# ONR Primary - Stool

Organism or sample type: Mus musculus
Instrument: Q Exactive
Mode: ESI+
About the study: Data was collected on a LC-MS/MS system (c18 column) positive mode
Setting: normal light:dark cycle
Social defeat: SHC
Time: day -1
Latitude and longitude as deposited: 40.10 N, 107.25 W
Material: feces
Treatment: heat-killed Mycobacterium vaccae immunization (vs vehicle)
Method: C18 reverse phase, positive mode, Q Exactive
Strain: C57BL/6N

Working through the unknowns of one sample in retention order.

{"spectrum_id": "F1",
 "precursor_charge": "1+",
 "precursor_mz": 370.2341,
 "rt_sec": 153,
 "ms2": [[91.9122,4],[95.0601,4,"C5H7N2+"],[110.0713,50,"C5H8N3+"],[112.0869,3,"C5H10N3+"],[156.0772,15,"C6H10N3O2+"],[255.0745,3],[278.1056,3],[312.0927,2],[324.2281,20,"C17H30N3O3+ (CH2O2 lost)"],[335.0213,4],[370.2334,100,"precursor"]]}
Annotation: Ion formula probably C18H32N3O5+. Likely class: Carboxylic acids and derivatives. (p = 0.84)

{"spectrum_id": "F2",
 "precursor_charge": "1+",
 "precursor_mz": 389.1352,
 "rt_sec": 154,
 "ms2": [[70.0654,5,"C4H8N+"],[83.9951,3],[84.0805,4],[86.0965,16,"C5H12N+"],[89.0563,3],[164.0343,52,"C8H6NO3+"],[173.1291,14],[178.0502,8,"C9H8NO3+"],[201.1239,5],[224.0555,100,"C10H10NO5+ (C9H11NO2 lost)"]]}
Annotation: Likely formula C19H20N2O7 ([M+H]+, ion C19H21N2O7+). Likely class: Carboxylic acids and derivatives. A better scan would help confirm this. (p = 0.84)

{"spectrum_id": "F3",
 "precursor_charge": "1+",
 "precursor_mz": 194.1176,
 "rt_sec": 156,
 "ms2": [[58.0657,18,"C3H8N+ (C8H8O2 lost)"],[91.0542,2],[105.0699,2],[107.0492,2],[131.0855,2],[133.1012,36,"C10H13+ (CH3NO2 lost)"],[134.1047,9],[135.0440,61,"C8H7O2+ (C3H9N lost)"],[147.1169,4],[175.1113,4],[194.1174,100,"precursor"]]}
Annotation: Tentatively (4-carboxyphenyl)methyl-trimethylazanium, C[N+](C)(C)Cc1ccc(C(=O)O)cc1 (C11H16NO2, [M]+). (p = 0.52).
Structure candidates for C11H16NO2 [M]+, most likely first: (4-carboxyphenyl)methyl-trimethylazanium, C[N+](C)(C)Cc1ccc(C(=O)O)cc1 (52%); (3-carboxyphenyl)methyl-trimethylazanium, C[N+](C)(C)Cc1cccc(C(=O)O)c1 (6%); none of these (42%)

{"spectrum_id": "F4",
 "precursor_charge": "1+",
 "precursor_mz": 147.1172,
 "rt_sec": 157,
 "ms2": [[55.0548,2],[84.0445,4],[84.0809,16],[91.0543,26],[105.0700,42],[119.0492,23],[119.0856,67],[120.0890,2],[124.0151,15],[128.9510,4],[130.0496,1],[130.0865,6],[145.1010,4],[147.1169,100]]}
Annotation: Precursor loses C2H4 to 119.0856, C3H6 to 105.0700, C4H8 to 91.0543. By mass alone: 145.1010 C11H13+, 119.0856 C9H11+, 105.0700 C8H9+, 91.0543 C7H7+. Commonly read as 91.0543 (benzyl or tropylium), though other structures fit.

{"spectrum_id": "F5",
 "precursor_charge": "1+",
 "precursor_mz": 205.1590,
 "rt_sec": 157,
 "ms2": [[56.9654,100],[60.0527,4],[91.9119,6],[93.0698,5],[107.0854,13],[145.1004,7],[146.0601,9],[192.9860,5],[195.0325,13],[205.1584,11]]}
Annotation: Ion formula probably C14H21O+. A better scan would help confirm this. Some main peaks are unassigned, so the spectrum may be mixed.

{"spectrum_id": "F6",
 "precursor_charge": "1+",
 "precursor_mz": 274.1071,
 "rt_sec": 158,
 "ms2": [[72.0747,5],[185.8204,6],[192.1997,5],[228.1023,57,"C14H14NO2+ (CH2O2 lost)"],[274.1078,100,"precursor"]]}
Annotation: Likely formula C15H15NO4 ([M+H]+, ion C15H16NO4+). (p = 0.77)

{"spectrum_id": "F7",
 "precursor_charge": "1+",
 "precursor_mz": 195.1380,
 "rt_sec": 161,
 "ms2": [[58.0656,24],[79.0545,15,"C6H7+ (C6H12O2 lost)"],[81.0702,7,"C6H9+ (C6H10O2 lost)"],[93.0700,33,"C7H9+ (C5H10O2 lost)"],[95.0857,6,"C7H11+ (C5H8O2 lost)"],[107.0491,8,"C7H7O+ (C5H12O lost)"],[107.0857,21,"C8H11+ (C4H8O2 lost)"],[113.9636,4],[121.1011,6,"C9H13+ (C3H6O2 lost)"],[125.0597,6,"C7H9O2+ (C5H10 lost)"],[133.1013,9,"C10H13+ (C2H6O2 lost)"],[135.0443,68],[135.1169,100,"C10H15+ (C2H4O2 lost)"],[136.0473,16],[149.1327,7,"C11H17+ (CH2O2 lost)"],[151.1126,5,"C10H15O+ (C2H4O lost)"],[177.1277,23,"C12H17O+ (H2O lost)"],[195.1382,23,"precursor"]]}
Annotation: Likely formula C12H18O2 ([M+H]+, ion C12H19O2+). (p = 0.78).
Structure candidates, most likely first: C=C(C)C1CC=C(C)C(OC(C)=O)C1 as [M+H]+ (34%); cucurbic acid, CCC=CCC1C(O)CCC1CC(=O)O as [M+H-H2O]+ (4%); none of these (62%)

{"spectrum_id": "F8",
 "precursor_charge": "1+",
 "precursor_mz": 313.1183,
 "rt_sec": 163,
 "ms2": [[118.0653,2],[123.0442,3],[126.0550,100,"C6H8NO2+ (C11H9NO2 lost)"],[127.0581,2],[130.0651,4,"C9H8N+ (C8H9NO4 lost)"],[136.0393,4],[138.0550,11,"C7H8NO2+ (C10H9NO2 lost)"],[144.0810,4,"C10H10N+ (C7H7NO4 lost)"],[146.0602,31,"C9H8NO+ (C8H9NO3 lost)"],[170.0606,4,"C11H8NO+ (C6H9NO3 lost)"],[184.0604,31,"C8H10NO4+ (C9H7N lost)"],[188.0706,37,"C11H10NO2+ (C6H7NO2 lost)"],[295.0958,3],[313.1179,60,"precursor"]]}
Annotation: Tentatively Calipyridone C, Cc1cc(O)cc(=O)n1C(Cc1c[nH]c2ccccc12)C(=O)O (C17H16N2O4, [M+H]+). (p = 0.52).
Structure candidates for C17H16N2O4 [M+H]+, most likely first: Calipyridone C, Cc1cc(O)cc(=O)n1C(Cc1c[nH]c2ccccc12)C(=O)O (52%); none of these (48%)

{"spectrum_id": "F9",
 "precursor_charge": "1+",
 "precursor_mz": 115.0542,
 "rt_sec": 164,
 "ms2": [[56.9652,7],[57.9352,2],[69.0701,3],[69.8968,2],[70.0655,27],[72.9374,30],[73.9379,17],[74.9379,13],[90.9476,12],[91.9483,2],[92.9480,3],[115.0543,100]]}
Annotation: No confident match or formula.

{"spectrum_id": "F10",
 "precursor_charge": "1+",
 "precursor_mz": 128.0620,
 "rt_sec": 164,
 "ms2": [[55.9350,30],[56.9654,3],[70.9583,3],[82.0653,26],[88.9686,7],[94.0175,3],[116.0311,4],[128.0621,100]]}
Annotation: Reads as inorganic or metal-containing ion. A better scan would help confirm this. (p = 0.78)

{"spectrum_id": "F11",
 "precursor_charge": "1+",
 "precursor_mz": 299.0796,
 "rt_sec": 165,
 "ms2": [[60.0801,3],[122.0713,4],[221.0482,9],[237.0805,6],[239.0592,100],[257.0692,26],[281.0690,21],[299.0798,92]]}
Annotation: Reads as metal adduct ion. (p = 0.52)

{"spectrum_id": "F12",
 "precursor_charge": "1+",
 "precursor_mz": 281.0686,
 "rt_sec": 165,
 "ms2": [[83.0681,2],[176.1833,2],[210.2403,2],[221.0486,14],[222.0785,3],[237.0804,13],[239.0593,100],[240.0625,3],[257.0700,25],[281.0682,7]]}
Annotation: Precursor loses C2H2O to 239.0593, C2H4O2 to 221.0486. Candidate ion formulas, none certain: C10H17O7S+, score 0.24; C13H14ClN2O3+, score 0.12.

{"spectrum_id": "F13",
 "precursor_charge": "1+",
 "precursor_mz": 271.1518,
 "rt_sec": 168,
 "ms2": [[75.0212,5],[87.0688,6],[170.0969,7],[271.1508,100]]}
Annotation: Ion formula probably C17H20NO2+. What was isolated is the M+1 isotope of that ion. (p = 0.83)

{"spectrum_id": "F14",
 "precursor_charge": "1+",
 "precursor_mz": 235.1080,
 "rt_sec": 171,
 "ms2": [[145.0761,2],[147.0918,19,"C9H11N2+ (C3H4O3 lost)"],[161.1073,5,"C10H13N2+ (C2H2O3 lost)"],[173.0715,5,"C10H9N2O+ (C2H6O2 lost)"],[189.1023,16,"C11H13N2O+ (CH2O2 lost)"],[191.0816,69,"C10H11N2O2+ (C2H4O lost)"],[217.0974,92,"C12H13N2O2+ (H2O lost)"],[218.1009,5],[235.1080,100,"precursor"]]}
Annotation: Tentatively 4-(2-hydroxyethyl)-6,7-dimethyl-1H-quinoxaline-2,3-dione, Cc1cc2[nH]c(=O)c(=O)n(CCO)c2cc1C (C12H14N2O3, [M+H]+). (p = 0.56).
Structure candidates for C12H14N2O3 [M+H]+, most likely first: 4-(2-hydroxyethyl)-6,7-dimethyl-1H-quinoxaline-2,3-dione, Cc1cc2[nH]c(=O)c(=O)n(CCO)c2cc1C (56%); none of these (44%)

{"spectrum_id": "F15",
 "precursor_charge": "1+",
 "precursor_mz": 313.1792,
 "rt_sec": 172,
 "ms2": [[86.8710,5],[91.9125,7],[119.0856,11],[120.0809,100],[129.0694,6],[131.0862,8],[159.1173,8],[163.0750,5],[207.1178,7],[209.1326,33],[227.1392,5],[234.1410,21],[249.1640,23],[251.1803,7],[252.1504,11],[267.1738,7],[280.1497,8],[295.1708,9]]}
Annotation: Precursor loses CH2O2 + H2O to 249.1640. By mass alone: 159.1173 C12H15+, 131.0862 C10H11+, 129.0694 C10H9+, 120.0809 C8H10N+, 119.0856 C9H11+. Commonly read as 120.0809 (phenylalanine immonium), though other structures fit.

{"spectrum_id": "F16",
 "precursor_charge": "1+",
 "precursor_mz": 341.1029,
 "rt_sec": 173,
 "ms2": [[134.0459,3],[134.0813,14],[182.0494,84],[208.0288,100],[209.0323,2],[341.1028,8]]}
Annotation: By mass alone: 134.0813 C5H12NO3+.

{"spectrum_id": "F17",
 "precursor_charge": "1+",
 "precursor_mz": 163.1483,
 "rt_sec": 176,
 "ms2": [[65.0896,10],[69.0705,12,"C5H9+ (C7H10 lost)"],[79.0543,17,"C6H7+ (C6H12 lost)"],[81.0702,11,"C6H9+ (C6H10 lost)"],[83.9523,13],[91.1281,10],[93.0700,24,"C7H9+ (C5H10 lost)"],[94.8591,11],[107.0854,100,"C8H11+ (C4H8 lost)"],[109.9163,11],[113.9634,29],[121.1012,54,"C9H13+ (C3H6 lost)"],[131.9741,13],[135.1169,16,"C10H15+ (C2H4 lost)"],[136.0758,18],[139.9825,22],[140.0298,64],[163.1481,77,"precursor"]]}
Annotation: The ion is C12H19+. A better scan would help confirm this. (p = 0.97)

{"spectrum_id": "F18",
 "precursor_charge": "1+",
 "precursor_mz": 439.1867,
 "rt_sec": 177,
 "ms2": [[61.8894,2],[72.0812,37,"C4H10N+"],[82.9935,2],[152.0696,3],[156.0765,3],[191.0663,4],[200.0069,3],[201.0545,100,"C12H9O3+"],[202.0574,3],[256.0602,67,"C14H10NO4+ (C10H17NO2 lost)"],[291.0645,12,"C18H11O4+ (C6H16N2O2 lost)"],[296.1040,3],[298.1073,26,"C17H16NO4+ (C7H11NO2 lost)"],[315.1344,4],[323.0913,42,"C19H15O5+ (C5H12N2O lost)"],[394.1669,4],[422.1615,36,"C24H24NO6+ (NH3 lost)"],[439.1863,71,"precursor"]]}
Annotation: Likely formula C24H26N2O6 ([M+H]+, ion C24H27N2O6+). (p = 0.86)

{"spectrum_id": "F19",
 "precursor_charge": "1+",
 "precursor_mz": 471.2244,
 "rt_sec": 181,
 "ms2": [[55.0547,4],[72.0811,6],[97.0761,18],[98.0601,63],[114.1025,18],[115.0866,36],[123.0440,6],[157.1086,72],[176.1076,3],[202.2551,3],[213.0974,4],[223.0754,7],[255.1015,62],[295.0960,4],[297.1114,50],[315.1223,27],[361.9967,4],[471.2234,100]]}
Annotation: By mass alone: 157.1086 C6H13N4O+, 123.0440 C7H7O2+, 115.0866 C5H11N2O+, 114.1025 C5H12N3+, 98.0601 C5H8NO+, 97.0761 C5H9N2+, 72.0811 C4H10N+, 55.0547 C4H7+. Candidate ion formulas, none certain: C24H31N4O6+, score 0.11.

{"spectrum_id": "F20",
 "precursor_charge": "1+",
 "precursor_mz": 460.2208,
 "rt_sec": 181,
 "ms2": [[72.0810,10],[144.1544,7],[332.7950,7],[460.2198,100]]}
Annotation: Ion formula probably C25H31N3NaO4+. A better scan would help confirm this.

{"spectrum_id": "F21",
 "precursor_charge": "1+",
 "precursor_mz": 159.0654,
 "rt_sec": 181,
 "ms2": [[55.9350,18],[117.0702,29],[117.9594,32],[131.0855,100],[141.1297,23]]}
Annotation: Unknown.

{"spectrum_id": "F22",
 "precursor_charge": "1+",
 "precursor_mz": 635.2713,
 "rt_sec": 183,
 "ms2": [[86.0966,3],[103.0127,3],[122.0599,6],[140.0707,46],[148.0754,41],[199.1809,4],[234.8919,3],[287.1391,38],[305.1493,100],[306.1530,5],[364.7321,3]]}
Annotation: By mass alone: 140.0707 C7H10NO2+, 122.0599 C7H8NO+.

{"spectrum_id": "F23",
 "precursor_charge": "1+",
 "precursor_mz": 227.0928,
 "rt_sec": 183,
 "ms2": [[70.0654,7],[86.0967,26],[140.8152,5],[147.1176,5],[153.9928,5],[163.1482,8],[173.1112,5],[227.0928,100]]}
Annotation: By mass alone: 86.0967 C5H12N+, 70.0654 C4H8N+. Commonly read as 86.0967 (leucine or isoleucine immonium), 70.0654 (proline immonium), though other structures fit.

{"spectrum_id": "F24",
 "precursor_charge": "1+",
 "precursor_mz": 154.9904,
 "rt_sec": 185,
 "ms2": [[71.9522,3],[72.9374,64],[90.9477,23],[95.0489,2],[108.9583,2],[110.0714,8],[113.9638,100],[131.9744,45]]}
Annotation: Reads as inorganic or metal-containing ion. (p = 0.80)

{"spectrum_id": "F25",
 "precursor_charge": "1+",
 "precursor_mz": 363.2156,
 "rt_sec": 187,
 "ms2": [[91.0544,4],[105.0702,12,"C8H9+"],[119.0854,9,"C9H11+"],[147.1169,37,"C11H15+"],[175.1113,2],[193.1223,100,"C12H17O2+ (C9H14O3 lost)"],[194.1253,2],[236.2313,2],[363.2177,38,"precursor"]]}
Annotation: Likely formula C21H30O5 ([M+H]+, ion C21H31O5+). (p = 0.73)
